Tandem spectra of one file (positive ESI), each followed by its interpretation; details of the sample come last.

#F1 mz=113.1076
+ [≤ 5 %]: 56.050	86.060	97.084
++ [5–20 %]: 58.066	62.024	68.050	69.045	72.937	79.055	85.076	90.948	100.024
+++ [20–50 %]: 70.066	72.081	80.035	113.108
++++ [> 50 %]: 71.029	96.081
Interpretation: Likely formula C6H12N2 ([M+H]+, ion C6H13N2+). (p = 0.90). RT = 3.0 min.
Assigned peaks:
113.108 C6H13N2+ precursor
96.081 C6H10N+ loss of NH3
85.076 C4H9N2+ loss of C2H4
72.081 C4H10N+ loss of C2H3N
70.066 C4H8N+ loss of C2H5N
69.045 C3H5N2+ loss of C3H8
68.050 C4H6N+ loss of C2H7N
58.066 C3H8N+ loss of C3H5N

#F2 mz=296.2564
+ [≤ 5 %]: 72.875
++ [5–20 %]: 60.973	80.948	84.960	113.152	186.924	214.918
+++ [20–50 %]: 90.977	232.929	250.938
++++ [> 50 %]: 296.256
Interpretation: Reads as inorganic or metal-containing ion. (p = 0.80). RT = 4.3 min

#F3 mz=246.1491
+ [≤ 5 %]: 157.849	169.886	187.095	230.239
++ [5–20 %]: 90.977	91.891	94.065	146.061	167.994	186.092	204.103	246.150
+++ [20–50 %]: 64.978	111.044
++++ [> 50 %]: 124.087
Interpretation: By mass alone: 124.087 C6H10N3+, 111.044 C6H7O2+, 94.065 C6H8N+. RT = 4.8 min

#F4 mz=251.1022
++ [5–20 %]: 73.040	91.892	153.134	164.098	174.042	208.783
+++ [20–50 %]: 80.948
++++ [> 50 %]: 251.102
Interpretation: By mass alone: 174.042 C7H4N5O+, 73.040 C2H5N2O+. RT = 4.9 min

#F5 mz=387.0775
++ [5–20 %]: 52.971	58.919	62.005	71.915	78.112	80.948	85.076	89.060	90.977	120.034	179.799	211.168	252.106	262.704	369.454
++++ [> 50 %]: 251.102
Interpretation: By mass alone: 89.060 C4H9O2+, 85.076 C4H9N2+. RT = 4.9 min

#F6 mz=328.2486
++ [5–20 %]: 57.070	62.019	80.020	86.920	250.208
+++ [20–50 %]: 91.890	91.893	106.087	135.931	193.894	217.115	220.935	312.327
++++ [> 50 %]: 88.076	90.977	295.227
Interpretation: Tentative composition C18H34NO4+. Much of the strong signal is not assigned to this ion. RT = 5.2 min

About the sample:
Source: Homo sapiens
Mass spectrometer: Q Exactive
Study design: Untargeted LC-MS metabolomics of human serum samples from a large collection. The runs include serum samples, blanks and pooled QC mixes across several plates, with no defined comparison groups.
Run details: material: serum
Title: U19 T1000 Serum Untargeted Metabolomics
MassIVE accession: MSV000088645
